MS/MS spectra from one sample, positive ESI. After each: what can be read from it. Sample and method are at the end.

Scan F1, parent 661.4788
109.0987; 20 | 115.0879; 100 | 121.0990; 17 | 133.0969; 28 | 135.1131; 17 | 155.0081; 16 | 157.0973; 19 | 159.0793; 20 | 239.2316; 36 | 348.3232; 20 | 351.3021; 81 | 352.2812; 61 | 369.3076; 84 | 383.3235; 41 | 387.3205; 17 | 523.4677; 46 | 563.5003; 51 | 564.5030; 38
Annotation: Losses from the precursor: H3PO4 to 563.5003. Low-mass fragments fit 115.0879 C5H11N2O+. Eluted at 475 s.

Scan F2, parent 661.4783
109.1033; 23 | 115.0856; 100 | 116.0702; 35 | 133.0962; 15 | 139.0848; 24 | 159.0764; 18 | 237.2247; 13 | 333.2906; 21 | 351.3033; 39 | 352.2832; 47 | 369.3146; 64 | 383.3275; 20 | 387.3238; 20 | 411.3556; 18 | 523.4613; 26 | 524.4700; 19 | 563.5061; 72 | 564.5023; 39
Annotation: Low-mass fragments fit 133.0962 C5H13N2O2+, 116.0702 C5H10NO2+, 115.0856 C5H11N2O+. Eluted at 475 s.

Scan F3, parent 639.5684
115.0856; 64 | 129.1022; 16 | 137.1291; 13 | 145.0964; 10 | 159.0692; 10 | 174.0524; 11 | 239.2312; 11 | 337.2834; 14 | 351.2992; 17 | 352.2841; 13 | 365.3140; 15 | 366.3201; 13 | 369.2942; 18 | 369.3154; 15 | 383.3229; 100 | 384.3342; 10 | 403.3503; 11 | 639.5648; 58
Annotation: Main product ions: 351.2992 C21H39N2O2+, 129.1022 C6H13N2O+, 115.0856 C5H11N2O+. Best ion formula, uncertain: C38H75N2O5+. Eluted at 478 s.
Ranked candidates for C38H74N2O5 [M+H]+: CCCCCCCCCCCCCCCC(=O)OC(CCCCCCCCCCCCCC)CC(=O)NC(CCCN)C(=O)O, p=0.06; NAOrn 16:0/17:0, CCCCCCCCCCCCCCCC(=O)OC(CCCCCCCC)CCCCCCCC(=O)NC(CCCN)C(=O)O, p=0.04; something else, p=0.90

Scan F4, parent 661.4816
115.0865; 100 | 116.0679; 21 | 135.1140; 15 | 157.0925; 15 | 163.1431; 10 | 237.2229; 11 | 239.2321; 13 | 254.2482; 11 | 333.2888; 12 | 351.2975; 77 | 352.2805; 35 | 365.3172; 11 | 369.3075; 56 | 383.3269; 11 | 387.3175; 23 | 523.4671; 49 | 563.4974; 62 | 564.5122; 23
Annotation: Low-mass fragments fit 163.1431 C7H19N2O2+, 115.0865 C5H11N2O+. Eluted at 481 s.

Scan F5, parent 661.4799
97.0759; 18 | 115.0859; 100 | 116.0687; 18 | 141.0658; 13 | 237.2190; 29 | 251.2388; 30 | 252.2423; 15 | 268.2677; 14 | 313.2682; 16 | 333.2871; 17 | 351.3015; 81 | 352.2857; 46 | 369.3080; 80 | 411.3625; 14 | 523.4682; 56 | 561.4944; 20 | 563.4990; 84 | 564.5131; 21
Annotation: Low-mass fragments fit 115.0859 C5H11N2O+, 97.0759 C5H9N2+. Eluted at 482 s.

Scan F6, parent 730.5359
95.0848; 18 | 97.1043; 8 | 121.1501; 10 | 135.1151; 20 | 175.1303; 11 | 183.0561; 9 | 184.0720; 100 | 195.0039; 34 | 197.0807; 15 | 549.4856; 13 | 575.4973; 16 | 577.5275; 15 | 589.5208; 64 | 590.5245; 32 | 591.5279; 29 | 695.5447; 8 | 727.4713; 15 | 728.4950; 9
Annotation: Losses from the precursor: C2H8NO4P to 589.5208. Peaks explained: 589.5208 C38H69O4+, 195.0039 C5H8O6P+, 184.0720 C5H15NO4P+. Best ion formula, uncertain: C40H77NO8P+. Class: Glycerophospholipids. Eluted at 485 s.

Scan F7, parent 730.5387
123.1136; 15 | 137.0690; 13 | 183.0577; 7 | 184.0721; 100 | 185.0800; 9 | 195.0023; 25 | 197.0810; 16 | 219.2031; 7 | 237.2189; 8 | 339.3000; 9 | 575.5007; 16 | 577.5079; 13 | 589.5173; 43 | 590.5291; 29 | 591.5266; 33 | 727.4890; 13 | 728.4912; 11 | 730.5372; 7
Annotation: Losses from the precursor: C2H8NO4P to 589.5173. Main product ions: 590.5291 C34H73NO4P+, 589.5173 C38H69O4+, 575.5007 C37H67O4+, 184.0721 C5H15NO4P+. Best ion formula, uncertain: C40H77NO8P+. Class: Glycerophospholipids. Eluted at 491 s.

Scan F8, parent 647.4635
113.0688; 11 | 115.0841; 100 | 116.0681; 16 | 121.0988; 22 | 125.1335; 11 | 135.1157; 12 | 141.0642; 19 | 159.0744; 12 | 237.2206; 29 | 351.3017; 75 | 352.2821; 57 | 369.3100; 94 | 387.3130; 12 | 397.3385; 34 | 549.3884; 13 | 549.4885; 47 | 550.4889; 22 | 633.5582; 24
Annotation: Losses from the precursor: H3PO4 to 549.4885. Low-mass fragments fit 125.1335 C9H17+. Eluted at 500 s.

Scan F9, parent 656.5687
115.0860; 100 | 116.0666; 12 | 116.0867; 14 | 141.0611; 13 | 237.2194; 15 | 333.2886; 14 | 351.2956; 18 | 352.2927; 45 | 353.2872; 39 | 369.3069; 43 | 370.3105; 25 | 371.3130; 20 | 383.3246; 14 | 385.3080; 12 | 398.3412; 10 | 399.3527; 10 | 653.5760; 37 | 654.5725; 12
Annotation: Low-mass fragments fit 115.0860 C5H11N2O+. Eluted at 502 s.

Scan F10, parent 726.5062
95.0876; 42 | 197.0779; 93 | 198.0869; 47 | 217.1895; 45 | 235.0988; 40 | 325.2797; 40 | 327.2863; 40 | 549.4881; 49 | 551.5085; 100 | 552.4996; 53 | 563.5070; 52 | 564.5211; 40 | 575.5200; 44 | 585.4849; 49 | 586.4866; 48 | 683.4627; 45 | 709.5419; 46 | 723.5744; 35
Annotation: Losses from the precursor: C2H8NO4P to 585.4849. Assigned ions: 683.4627 C38H68O8P+, 585.4849 C38H65O4+, 552.4996 C34H66NO4+, 549.4881 C35H65O4+. Best ion formula, uncertain: C40H73NO8P+. Eluted at 504 s.

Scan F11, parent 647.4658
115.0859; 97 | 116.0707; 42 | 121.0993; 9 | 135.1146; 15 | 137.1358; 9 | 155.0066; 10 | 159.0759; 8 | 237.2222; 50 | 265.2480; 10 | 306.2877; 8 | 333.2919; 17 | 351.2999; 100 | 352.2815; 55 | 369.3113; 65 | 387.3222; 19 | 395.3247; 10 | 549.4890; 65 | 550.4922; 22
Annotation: Losses from the precursor: H3PO4 to 549.4890. Low-mass fragments fit 116.0707 C5H10NO2+, 115.0859 C5H11N2O+. Eluted at 506 s.

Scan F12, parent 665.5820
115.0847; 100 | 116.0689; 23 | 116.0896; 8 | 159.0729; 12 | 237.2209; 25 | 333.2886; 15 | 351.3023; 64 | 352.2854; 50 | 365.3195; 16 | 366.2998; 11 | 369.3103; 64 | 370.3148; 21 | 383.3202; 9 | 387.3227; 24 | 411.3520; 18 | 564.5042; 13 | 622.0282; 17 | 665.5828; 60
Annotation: Fragments: 369.3103 C21H41N2O3+, 352.2854 C21H38NO3+. Ion C40H77N2O5+, likely [M+H]+ of C40H76N2O5; structure open. Eluted at 510 s.
Ranked candidates for C40H76N2O5 [M+H]+: CCCCCCCCCCCCCC(CC(=O)NC(CCCN)C(=O)O)OC(=O)CCCCCCCCCC1CC1CCCCCC, p=0.19; CCCCCCCCCC=CCCCCCCCC(=O)OC(CCCCCCCC)CCCCCCC(=O)NC(CCCN)C(=O)O, p=0.15; something else, p=0.66

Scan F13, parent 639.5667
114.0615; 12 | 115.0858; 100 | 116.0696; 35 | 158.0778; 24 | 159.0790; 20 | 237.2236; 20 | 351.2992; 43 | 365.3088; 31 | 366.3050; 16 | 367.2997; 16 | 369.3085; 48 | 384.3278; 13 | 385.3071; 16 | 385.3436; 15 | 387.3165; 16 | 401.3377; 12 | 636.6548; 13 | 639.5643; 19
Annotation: Fragment formulas: 369.3085 C21H41N2O3+, 351.2992 C21H39N2O2+, 116.0696 C5H10NO2+, 115.0858 C5H11N2O+. Ion C38H75N2O5+, likely [M+H]+ of C38H74N2O5; structure open. Class: Carboxylic acids and derivatives. Eluted at 513 s.
Ranked candidates for C38H74N2O5 [M+H]+: CCCCCCCCCCCCCCCCC(=O)OC(CCCCCCCC)CCCCCCC(=O)NC(CCCN)C(=O)O, p=0.20; CCCCCCCCCCCCCCCC(=O)OC(CCCCCCCCCCCCCC)CC(=O)NC(CCCN)C(=O)O, p=0.17; something else, p=0.63

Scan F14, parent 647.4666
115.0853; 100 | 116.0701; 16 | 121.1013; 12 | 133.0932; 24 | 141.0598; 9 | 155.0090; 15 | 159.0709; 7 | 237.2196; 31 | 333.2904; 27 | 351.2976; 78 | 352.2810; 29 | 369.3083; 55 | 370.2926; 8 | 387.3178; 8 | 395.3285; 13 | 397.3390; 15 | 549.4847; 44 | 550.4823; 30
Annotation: Low-mass fragments fit 121.1013 C9H13+, 116.0701 C5H10NO2+, 115.0853 C5H11N2O+. Eluted at 517 s.

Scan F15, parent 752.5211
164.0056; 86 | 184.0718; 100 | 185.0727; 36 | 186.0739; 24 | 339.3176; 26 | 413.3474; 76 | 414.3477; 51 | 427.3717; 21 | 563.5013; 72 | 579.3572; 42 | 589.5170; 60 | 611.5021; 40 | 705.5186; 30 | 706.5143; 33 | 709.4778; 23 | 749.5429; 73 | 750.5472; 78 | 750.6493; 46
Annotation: Losses from the precursor: CH2O2 to 706.5143, C2H8NO4P to 611.5021. Main product ions: 709.4778 C38H71NaO8P+, 706.5143 C39H74NNaO6P+. Best ion formula, uncertain: C40H76NNaO8P+. Eluted at 519 s.

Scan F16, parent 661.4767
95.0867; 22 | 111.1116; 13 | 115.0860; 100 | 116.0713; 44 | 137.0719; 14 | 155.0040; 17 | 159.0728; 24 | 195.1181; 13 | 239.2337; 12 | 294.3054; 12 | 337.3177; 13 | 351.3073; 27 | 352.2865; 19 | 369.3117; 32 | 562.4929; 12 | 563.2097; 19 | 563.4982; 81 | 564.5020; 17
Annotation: Losses from the precursor: H3PO4 to 563.4982. Best ion formula, uncertain: C36H70O8P+. A better scan would help confirm this. Some main peaks are unassigned, so the spectrum may be mixed. Eluted at 520 s.

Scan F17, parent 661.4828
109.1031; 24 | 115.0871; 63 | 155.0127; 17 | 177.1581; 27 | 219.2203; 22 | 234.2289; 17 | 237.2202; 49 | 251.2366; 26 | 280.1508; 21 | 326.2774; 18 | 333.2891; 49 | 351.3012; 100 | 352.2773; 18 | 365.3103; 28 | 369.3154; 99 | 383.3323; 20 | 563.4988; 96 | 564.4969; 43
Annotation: Best ion formula, uncertain: C36H70O8P+. A better scan would help confirm this. Eluted at 521 s.

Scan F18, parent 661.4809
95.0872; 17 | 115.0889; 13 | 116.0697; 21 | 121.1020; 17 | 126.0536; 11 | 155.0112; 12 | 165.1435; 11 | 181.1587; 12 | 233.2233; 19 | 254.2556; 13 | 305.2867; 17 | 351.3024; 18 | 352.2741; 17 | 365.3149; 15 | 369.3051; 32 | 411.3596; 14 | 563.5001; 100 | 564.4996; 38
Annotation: Best ion formula, uncertain: C36H70O8P+. A better scan would help confirm this. Eluted at 528 s.

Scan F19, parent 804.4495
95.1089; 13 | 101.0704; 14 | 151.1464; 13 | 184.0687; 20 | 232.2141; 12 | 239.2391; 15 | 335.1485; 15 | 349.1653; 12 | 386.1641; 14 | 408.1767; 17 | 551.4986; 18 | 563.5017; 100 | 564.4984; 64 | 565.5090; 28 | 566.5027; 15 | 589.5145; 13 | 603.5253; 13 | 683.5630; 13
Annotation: Low-mass fragments fit 101.0704 C4H9N2O+. Eluted at 531 s.

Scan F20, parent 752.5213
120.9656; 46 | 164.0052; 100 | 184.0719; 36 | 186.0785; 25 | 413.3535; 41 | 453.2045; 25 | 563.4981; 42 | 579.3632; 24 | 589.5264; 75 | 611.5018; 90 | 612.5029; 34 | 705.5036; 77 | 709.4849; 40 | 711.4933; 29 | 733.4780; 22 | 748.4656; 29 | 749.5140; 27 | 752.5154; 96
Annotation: Losses from the precursor: C2H8NO4P to 611.5018. The ion is C40H76NNaO8P+. Another ion of the same compound would help confirm this. Eluted at 535 s.

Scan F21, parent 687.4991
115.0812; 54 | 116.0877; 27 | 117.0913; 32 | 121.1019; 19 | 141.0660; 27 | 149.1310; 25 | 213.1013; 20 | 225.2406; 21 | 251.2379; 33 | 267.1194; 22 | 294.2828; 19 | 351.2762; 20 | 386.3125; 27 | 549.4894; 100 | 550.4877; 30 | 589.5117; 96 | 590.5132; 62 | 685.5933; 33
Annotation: Best ion formula, uncertain: C38H72O8P+. A better scan would help confirm this. Eluted at 535 s.

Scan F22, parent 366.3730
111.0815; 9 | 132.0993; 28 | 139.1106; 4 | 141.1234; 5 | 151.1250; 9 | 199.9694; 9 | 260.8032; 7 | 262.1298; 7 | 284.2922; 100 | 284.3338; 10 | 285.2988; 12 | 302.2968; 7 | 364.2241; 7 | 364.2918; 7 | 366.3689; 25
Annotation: Fragments: 284.2922 C18H38NO+, 111.0815 C7H11O+. Best ion formula, uncertain: C24H48NO+. Eluted at 536 s.

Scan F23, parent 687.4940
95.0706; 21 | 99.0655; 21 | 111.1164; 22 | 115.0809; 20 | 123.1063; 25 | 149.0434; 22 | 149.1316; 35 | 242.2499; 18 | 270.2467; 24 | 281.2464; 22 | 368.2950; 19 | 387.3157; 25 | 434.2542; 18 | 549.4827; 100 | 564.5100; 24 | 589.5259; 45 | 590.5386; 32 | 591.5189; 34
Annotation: Peaks explained: 281.2464 C18H33O2+, 149.1316 C11H17+, 149.0434 C5H9O5+, 111.1164 C8H15+. Best ion formula, uncertain: C38H72O8P+. Eluted at 537 s.

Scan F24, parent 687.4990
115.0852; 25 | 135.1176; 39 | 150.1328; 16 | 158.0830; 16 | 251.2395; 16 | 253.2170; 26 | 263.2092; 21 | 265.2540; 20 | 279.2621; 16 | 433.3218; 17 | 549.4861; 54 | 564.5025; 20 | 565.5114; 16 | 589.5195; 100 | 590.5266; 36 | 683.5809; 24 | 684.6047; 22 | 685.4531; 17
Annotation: Losses from the precursor: H3PO4 to 589.5195. Best ion formula, uncertain: C38H72O8P+. A better scan would help confirm this. Eluted at 540 s.

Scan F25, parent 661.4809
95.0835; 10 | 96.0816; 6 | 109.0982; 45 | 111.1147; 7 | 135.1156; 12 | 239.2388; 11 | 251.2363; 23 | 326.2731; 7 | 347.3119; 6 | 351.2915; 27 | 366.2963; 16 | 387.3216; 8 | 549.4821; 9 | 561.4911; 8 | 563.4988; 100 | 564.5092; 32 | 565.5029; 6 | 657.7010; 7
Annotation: Fragments: 563.4988 C36H67O4+, 351.2915 C22H39O3+, 251.2363 C17H31O+. Likely the lipid PA 33:1 (C36H69O8P, [M+H]+). Eluted at 540 s.

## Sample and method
Acquired on: maXis
This injection: run type: blank; method: reverse phase C18, ESI positive, maXis Q-TOF
Project: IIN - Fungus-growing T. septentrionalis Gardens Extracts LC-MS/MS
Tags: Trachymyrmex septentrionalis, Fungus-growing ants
